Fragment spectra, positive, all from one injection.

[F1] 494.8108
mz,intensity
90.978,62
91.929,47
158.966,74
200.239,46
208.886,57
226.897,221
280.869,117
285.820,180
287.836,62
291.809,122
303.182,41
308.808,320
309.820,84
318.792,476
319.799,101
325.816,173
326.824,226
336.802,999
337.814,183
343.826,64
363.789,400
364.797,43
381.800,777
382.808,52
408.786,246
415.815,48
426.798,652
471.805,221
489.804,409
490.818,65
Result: Likely inorganic or metal-containing ion. Retention 636 s.

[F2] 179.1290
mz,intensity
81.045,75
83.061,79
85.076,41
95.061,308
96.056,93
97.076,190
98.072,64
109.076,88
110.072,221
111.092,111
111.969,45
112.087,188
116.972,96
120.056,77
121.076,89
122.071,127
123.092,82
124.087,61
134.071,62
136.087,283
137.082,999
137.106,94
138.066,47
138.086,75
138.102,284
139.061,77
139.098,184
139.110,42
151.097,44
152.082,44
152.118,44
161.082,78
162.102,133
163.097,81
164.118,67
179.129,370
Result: Composition C9H15N4+; not identified further. This scan alone may not settle the call. Retention 637 s.
Assigned peaks: m/z 179.129 C9H15N4+ precursor; m/z 163.097 C8H11N4+ loss of CH4; m/z 162.102 C9H12N3+ loss of NH3; m/z 152.118 C8H14N3+ loss of HCN; m/z 151.097 C7H11N4+ loss of C2H4; m/z 139.098 C6H11N4+ loss of C3H4; m/z 138.102 C7H12N3+ loss of C2H3N; m/z 137.082 C6H9N4+ loss of C3H6; m/z 136.087 C7H10N3+ loss of C2H5N; m/z 134.071 C7H8N3+ loss of C2H7N; m/z 124.087 C6H10N3+ loss of C3H5N; m/z 123.092 C7H11N2+ loss of C2H4N2; m/z 122.071 C6H8N3+ loss of C3H7N; m/z 121.076 C7H9N2+ loss of C2H6N2; m/z 120.056 C6H6N3+ loss of C3H9N; m/z 112.087 C5H10N3+ loss of C4H5N; m/z 111.092 C6H11N2+ loss of C3H4N2; m/z 110.072 C5H8N3+ loss of C4H7N; m/z 109.076 C6H9N2+ loss of C3H6N2; m/z 98.072 C4H8N3+ loss of C5H7N; m/z 97.076 C5H9N2+ loss of C4H6N2; m/z 96.056 C4H6N3+ loss of C5H9N; m/z 95.061 C5H7N2+ loss of C4H8N2; m/z 85.076 C4H9N2+ loss of C5H6N2; m/z 83.061 C4H7N2+ loss of C5H8N2; m/z 81.045 C4H5N2+ loss of C5H10N2

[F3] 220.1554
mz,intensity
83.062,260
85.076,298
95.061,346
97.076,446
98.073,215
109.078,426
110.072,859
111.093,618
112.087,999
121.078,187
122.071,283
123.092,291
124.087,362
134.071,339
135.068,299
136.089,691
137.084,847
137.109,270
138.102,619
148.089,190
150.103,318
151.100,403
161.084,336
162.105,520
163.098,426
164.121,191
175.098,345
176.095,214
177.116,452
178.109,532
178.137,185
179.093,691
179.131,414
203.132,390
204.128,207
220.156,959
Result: Ion formula probably C11H18N5+. Retention 639 s.
Assigned peaks: m/z 220.156 C11H18N5+ precursor; m/z 178.109 C8H12N5+ loss of C3H6; m/z 175.098 C9H11N4+ loss of C2H7N; m/z 163.098 C8H11N4+ loss of C3H7N; m/z 161.084 C8H9N4+ loss of C3H9N; m/z 151.100 C7H11N4+ loss of C4H7N; m/z 150.103 C8H12N3+ loss of C3H6N2; m/z 148.089 C8H10N3+ loss of C3H8N2; m/z 138.102 C7H12N3+ loss of C4H6N2; m/z 137.109 C8H13N2+ loss of C3H5N3; m/z 137.084 C6H9N4+ loss of C5H9N; m/z 136.089 C7H10N3+ loss of C4H8N2; m/z 135.068 C6H7N4+ loss of C5H11N; m/z 134.071 C7H8N3+ loss of C4H10N2; m/z 124.087 C6H10N3+ loss of C5H8N2; m/z 123.092 C7H11N2+ loss of C4H7N3; m/z 122.071 C6H8N3+ loss of C5H10N2; m/z 121.078 C7H9N2+ loss of C4H9N3; m/z 112.087 C5H10N3+; m/z 111.093 C6H11N2+; m/z 110.072 C5H8N3+; m/z 109.078 C6H9N2+; m/z 98.073 C4H8N3+; m/z 97.076 C5H9N2+; m/z 95.061 C5H7N2+; m/z 85.076 C4H9N2+; m/z 83.062 C4H7N2+

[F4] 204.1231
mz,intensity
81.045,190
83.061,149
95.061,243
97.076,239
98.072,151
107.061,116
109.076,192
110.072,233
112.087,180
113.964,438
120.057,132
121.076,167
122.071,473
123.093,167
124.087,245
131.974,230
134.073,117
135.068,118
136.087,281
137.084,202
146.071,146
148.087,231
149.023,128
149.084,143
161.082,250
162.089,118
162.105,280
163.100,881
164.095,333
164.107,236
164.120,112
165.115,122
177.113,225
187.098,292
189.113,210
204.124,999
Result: Composition C10H14N5+; not identified further. This scan alone may not settle the call. Retention 639 s.
Assigned peaks: m/z 204.124 C10H14N5+ precursor; m/z 187.098 C10H11N4+ loss of NH3; m/z 165.115 C8H13N4+ loss of C2HN; m/z 164.095 C7H10N5+ loss of C3H4; m/z 163.100 C8H11N4+ loss of C2H3N; m/z 161.082 C8H9N4+ loss of C2H5N; m/z 149.084 C7H9N4+ loss of C3H5N; m/z 148.087 C8H10N3+ loss of C2H4N2; m/z 146.071 C8H8N3+ loss of C2H6N2; m/z 137.084 C6H9N4+ loss of C4H5N; m/z 136.087 C7H10N3+ loss of C3H4N2; m/z 135.068 C6H7N4+ loss of C4H7N; m/z 134.073 C7H8N3+ loss of C3H6N2; m/z 124.087 C6H10N3+ loss of C4H4N2; m/z 123.093 C7H11N2+ loss of C3H3N3; m/z 122.071 C6H8N3+ loss of C4H6N2; m/z 121.076 C7H9N2+ loss of C3H5N3; m/z 120.057 C6H6N3+ loss of C4H8N2; m/z 112.087 C5H10N3+ loss of C5H4N2; m/z 110.072 C5H8N3+ loss of C5H6N2; m/z 109.076 C6H9N2+ loss of C4H5N3; m/z 107.061 C6H7N2+ loss of C4H7N3; m/z 98.072 C4H8N3+; m/z 97.076 C5H9N2+; m/z 95.061 C5H7N2+; m/z 83.061 C4H7N2+; m/z 81.045 C4H5N2+

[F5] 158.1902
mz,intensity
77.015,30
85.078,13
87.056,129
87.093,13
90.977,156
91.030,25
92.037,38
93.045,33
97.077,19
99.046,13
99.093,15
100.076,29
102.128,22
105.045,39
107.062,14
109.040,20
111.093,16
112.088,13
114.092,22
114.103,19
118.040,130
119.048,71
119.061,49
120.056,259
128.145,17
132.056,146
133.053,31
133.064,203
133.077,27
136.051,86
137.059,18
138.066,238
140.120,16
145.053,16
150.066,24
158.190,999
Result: Low-mass fragments fit 128.145 C8H18N+, 102.128 C6H16N+. Formula: undetermined. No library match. Retention 640 s.

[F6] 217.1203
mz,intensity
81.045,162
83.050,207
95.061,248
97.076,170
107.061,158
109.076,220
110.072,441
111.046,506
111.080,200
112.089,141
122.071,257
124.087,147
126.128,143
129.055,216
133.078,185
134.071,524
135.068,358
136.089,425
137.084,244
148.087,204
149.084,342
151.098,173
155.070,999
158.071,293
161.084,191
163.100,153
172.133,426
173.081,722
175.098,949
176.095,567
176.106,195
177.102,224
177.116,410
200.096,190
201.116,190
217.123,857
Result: Low-mass fragments fit 126.128 C8H16N+, 111.046 C6H7O2+, 109.076 C6H9N2+, 97.076 C5H9N2+, 95.061 C5H7N2+, 81.045 C4H5N2+. Formula: undetermined. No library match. Retention 641 s.

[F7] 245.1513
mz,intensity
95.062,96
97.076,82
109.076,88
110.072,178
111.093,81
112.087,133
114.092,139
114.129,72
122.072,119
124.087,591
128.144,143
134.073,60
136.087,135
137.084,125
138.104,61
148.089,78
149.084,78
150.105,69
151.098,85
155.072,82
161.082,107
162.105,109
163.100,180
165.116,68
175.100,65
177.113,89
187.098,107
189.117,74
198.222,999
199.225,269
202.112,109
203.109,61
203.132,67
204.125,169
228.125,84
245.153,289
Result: Composition C12H17N6+; not identified further. Another ion of the same compound would help confirm this. Retention 641 s.

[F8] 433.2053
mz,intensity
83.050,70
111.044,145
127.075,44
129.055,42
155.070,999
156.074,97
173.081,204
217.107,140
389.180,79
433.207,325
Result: [M+H]+ of C20H32O10; best candidate, uncertain: 1,4,7,14,17,20-hexaoxacyclohexacosane-8,13,21,26-tetrone, O=C1CCCCC(=O)OCCOCCOC(=O)CCCCC(=O)OCCOCCO1. Retention 642 s.
Possible structures for C20H32O10 [M+H]+ (probability): 67% 1,4,7,14,17,20-hexaoxacyclohexacosane-8,13,21,26-tetrone, O=C1CCCCC(=O)OCCOCCOC(=O)CCCCC(=O)OCCOCCO1; 33% none of these
Assigned peaks: m/z 433.207 C20H33O10+ precursor; m/z 389.180 C18H29O9+ loss of C2H4O; m/z 217.107 C10H17O5+; m/z 173.081 C8H13O4+; m/z 155.070 C8H11O3+; m/z 129.055 C6H9O3+; m/z 127.075 C7H11O2+; m/z 111.044 C6H7O2+; m/z 83.050 C5H7O+

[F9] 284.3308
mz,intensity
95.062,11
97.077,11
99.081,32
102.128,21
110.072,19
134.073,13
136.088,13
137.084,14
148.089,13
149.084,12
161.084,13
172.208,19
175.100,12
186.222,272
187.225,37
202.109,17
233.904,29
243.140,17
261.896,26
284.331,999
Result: Ion formula probably C19H42N+. This scan alone may not settle the call. Retention 643 s.
Assigned peaks: m/z 284.331 C19H42N+ precursor; m/z 186.222 C12H28N+ loss of C7H14; m/z 102.128 C6H16N+

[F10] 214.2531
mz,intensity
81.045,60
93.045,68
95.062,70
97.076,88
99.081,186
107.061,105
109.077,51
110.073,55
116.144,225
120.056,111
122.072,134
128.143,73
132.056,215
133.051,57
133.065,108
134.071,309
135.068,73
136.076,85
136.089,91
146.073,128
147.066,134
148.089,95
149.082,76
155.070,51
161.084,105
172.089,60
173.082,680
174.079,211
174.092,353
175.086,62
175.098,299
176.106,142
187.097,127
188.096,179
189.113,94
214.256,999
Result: Low-mass fragments fit 128.143 C8H18N+, 116.144 C7H18N+. Formula: undetermined. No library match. Retention 643 s.

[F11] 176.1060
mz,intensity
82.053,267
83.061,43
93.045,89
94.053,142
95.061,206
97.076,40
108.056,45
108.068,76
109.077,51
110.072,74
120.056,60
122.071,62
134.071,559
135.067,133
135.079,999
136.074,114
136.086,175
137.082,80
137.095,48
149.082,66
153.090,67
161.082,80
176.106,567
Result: Ion formula probably C11H14NO+. This scan alone may not settle the call. Retention 646 s.

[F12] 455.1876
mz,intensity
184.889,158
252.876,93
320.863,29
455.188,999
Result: Composition C20H32NaO10+; not identified further. Another ion of the same compound would help confirm this. Retention 649 s.

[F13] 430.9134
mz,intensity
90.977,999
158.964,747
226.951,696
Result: Likely inorganic or metal-containing ion. Retention 649 s.

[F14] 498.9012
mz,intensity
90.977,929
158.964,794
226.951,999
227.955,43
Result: Likely salt cluster ion: C7H3O10F6Na6+. Retention 649 s.

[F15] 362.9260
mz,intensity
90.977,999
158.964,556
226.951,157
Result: Likely salt cluster ion: C5H5O10Na6+. Retention 650 s.

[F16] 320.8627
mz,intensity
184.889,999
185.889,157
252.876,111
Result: Likely inorganic or metal-containing ion. Retention 651 s.

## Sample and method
Acquired on: Q Exactive
Study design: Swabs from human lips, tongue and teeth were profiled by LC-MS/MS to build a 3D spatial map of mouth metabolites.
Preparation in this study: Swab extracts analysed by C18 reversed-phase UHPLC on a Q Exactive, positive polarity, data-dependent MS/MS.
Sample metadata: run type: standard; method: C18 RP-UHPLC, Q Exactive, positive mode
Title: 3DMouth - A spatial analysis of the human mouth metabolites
Tags: Human, Swab, Mouth, Teeth
MassIVE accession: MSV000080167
